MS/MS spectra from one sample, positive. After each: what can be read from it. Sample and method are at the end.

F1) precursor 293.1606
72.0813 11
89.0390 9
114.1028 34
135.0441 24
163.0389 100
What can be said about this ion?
[M+H]+ of C14H20N4O3; best candidate, uncertain: Caffeoylagmatine, NC(N)=NCCCCNC(=O)C=Cc1ccc(O)c(O)c1. Likely class: Cinnamic acids and derivatives.
Assigned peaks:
- 72.0813 C4H10N+
- 89.0390 C7H5+
- 114.1028 C5H12N3+
- 135.0441 C8H7O2+
- 163.0389 C9H7O3+
Candidates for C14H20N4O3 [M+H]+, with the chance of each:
- Caffeoylagmatine, NC(N)=NCCCCNC(=O)C=Cc1ccc(O)c(O)c1 (0.52)
- NCCCCN=C(N)NC(=O)C=Cc1ccc(O)c(O)c1 (0.04)
- other (0.44)

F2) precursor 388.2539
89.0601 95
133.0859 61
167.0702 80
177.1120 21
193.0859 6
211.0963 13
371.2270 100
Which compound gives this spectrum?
Likely Octaethylene glycol, OCCOCCOCCOCCOCCOCCOCCOCCO (C16H34O9, [M+NH4]+).
Assigned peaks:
- 89.0601 C4H9O2+ (*CCOCCO)
- 133.0859 C6H13O3+ (*CCOCCOCCO)
- 167.0702 C9H11O3+
- 177.1120 C8H17O4+ (*CCOCCOCCOCCO)
- 193.0859 C11H13O3+
- 211.0963 C11H15O4+
- 371.2270 C16H35O9+ (loss of NH3)
Candidates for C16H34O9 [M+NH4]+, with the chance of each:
- Octaethylene glycol, OCCOCCOCCOCCOCCOCCOCCOCCO (0.88)
- other (0.12)

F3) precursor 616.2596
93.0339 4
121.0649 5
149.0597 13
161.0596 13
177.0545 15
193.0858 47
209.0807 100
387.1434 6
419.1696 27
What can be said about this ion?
[M+NH4]+ of C28H38O14; a weak lead is COc1cc(C=CCO)cc(OC)c1OC(CO)C(O)c1cc(OC)c(OC2OC(CO)C(O)C(O)C2O)c(OC)c1 or something close to it. Likely class: Lignan glycosides.
Assigned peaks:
- 93.0339 C6H5O+
- 121.0649 C8H9O+
- 149.0597 C9H9O2+
- 161.0596 C10H9O2+
- 177.0545 C10H9O3+
- 193.0858 C11H13O3+
- 209.0807 C11H13O4+
- 419.1696 C22H27O8+
Candidates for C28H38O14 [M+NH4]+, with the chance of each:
- COc1cc(C=CCO)cc(OC)c1OC(CO)C(O)c1cc(OC)c(OC2OC(CO)C(O)C(O)C2O)c(OC)c1 (0.11)
- COc1cc(C(O)C(COC2OC(CO)C(O)C(O)C2O)Oc2c(OC)cc(C=CCO)cc2OC)cc(OC)c1O (0.09)
- COc1cc(C(O)C(CO)Oc2c(OC)cc(C=CCOC3OC(CO)C(O)C(O)C3O)cc2OC)cc(OC)c1O (0.04)
- COc1cc(C(O)C(COC2C(O)OC(CO)C(O)C2O)Oc2c(OC)cc(C=CCO)cc2OC)cc(OC)c1O (0.03)
- other (0.73)

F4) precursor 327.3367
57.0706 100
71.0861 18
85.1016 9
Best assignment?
Ion C20H43N2O+, likely [M+H]+ of C20H42N2O; structure open.
Assigned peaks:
- 57.0706 C4H9+
- 71.0861 C5H11+
- 85.1016 C6H13+
Candidates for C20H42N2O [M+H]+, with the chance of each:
- nonadecylurea, CCCCCCCCCCCCCCCCCCCNC(N)=O (0.13)
- other (0.87)

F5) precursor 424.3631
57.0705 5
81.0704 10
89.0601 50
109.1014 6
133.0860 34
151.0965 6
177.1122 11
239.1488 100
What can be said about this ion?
[M+NH4]+ of C22H46O6; probably Laureth-5, CCCCCCCCCCCCOCCOCCOCCOCCOCCO or a near isomer. Likely class: Organooxygen compounds.
Assigned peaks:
- 57.0705 C4H9+
- 81.0704 C6H9+
- 109.1014 C8H13+
- 151.0965 C6H15O4+
- 239.1488 C10H23O6+
Candidates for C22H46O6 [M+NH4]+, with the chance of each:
- Laureth-5, CCCCCCCCCCCCOCCOCCOCCOCCOCCO (0.48)
- CCCCCCCCCCC(C)OCCOCCOCCOCCOCCO (0.17)
- CCCCCCCCCC(CC)OCCOCCOCCOCCOCCO (0.09)
- CCCCCCCC(CCCC)OCCOCCOCCOCCOCCO (0.04)
- other (0.22)

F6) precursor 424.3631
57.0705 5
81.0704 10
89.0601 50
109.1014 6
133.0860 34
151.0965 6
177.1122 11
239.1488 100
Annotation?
[M+NH4]+ of C22H46O6; probably Laureth-5, CCCCCCCCCCCCOCCOCCOCCOCCOCCO or a near isomer. Likely class: Organooxygen compounds.
Assigned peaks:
- 57.0705 C4H9+
- 81.0704 C6H9+
- 109.1014 C8H13+
- 151.0965 C6H15O4+
- 239.1488 C10H23O6+
Candidates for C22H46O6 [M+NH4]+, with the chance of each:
- Laureth-5, CCCCCCCCCCCCOCCOCCOCCOCCOCCO (0.48)
- CCCCCCCCCCC(C)OCCOCCOCCOCCOCCO (0.17)
- CCCCCCCCCC(CC)OCCOCCOCCOCCOCCO (0.09)
- CCCCCCCC(CCCC)OCCOCCOCCOCCOCCO (0.04)
- other (0.22)

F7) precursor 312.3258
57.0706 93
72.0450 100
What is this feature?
The ion is C20H42NO+.
Assigned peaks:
- 57.0706 C4H9+
- 72.0450 C3H6NO+

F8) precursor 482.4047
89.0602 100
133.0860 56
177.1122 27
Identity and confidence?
Ion C25H56NO7+, likely [M+NH4]+ of C25H52O7; structure open. Likely class: Organooxygen compounds.
Candidates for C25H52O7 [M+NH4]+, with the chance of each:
- CCCCCCCCCCCCCOCCOCCOCCOCCOCCOCCO (0.27)
- CCCCCCCCCCCC(C)OCCOCCOCCOCCOCCOCCO (in silico) (0.08)
- other (0.65)
